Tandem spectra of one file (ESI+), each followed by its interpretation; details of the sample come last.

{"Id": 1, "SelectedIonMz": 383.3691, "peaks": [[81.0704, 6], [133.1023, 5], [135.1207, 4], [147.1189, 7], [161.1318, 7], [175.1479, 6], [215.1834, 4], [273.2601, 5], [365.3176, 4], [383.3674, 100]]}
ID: By mass alone: 133.1023 C10H13+, 81.0704 C6H9+. Formula: undetermined. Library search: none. tR 11.1 min.

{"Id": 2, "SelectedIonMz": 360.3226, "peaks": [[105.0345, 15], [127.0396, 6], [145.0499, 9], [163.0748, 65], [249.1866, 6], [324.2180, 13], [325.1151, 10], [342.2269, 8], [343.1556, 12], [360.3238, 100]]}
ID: Candidate ion formulas, none certain: C19H42N3O3+, score 0.10. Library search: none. tR 12.9 min.

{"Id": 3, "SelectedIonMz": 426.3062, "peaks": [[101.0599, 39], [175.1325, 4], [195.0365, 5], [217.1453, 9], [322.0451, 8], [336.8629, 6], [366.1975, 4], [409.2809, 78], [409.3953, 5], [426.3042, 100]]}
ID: Tentative composition C20H44NO8+. Confidence 0.57. tR 13.0 min.
Candidates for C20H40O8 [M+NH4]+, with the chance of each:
- CC(=O)OCC(C)OCC(C)OCC(C)OCC(C)OCC(C)OCC(C)O (in silico), p=0.11
- not listed, p=0.89
Peak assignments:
- 101.0599 C5H9O2+
- 175.1325 C9H19O3+
- 217.1453 C11H21O4+
- 409.2809 C20H41O8+
- 426.3042 C20H44NO8+ (precursor)

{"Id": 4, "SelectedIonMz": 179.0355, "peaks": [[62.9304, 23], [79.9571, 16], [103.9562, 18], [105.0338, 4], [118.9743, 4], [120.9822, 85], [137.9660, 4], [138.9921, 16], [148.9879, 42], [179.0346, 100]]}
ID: Reads as inorganic or metal-containing ion. Confidence 0.80. tR 15.2 min.

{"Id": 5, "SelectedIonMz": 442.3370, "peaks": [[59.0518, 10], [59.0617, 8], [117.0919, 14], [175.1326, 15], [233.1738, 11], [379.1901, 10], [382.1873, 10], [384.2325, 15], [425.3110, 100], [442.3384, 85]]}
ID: Precursor loses NH3 to 425.3110. By mass alone: 59.0617 C2H7N2+. Formula: undetermined. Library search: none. tR 15.2 min.

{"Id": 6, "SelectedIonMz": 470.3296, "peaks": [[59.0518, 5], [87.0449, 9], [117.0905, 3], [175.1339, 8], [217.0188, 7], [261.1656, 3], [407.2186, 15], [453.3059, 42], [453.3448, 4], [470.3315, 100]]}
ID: Precursor loses NH3 to 453.3059. By mass alone: 87.0449 C4H7O2+. Formula: undetermined. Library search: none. tR 15.8 min.

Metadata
Source: Homo sapiens
Run details: method: positive mode; treatment: aromatase inhibitor therapy; time: 3 months; clinical group: stopped therapy within 6 months due to arthralgia; material: serum
Project: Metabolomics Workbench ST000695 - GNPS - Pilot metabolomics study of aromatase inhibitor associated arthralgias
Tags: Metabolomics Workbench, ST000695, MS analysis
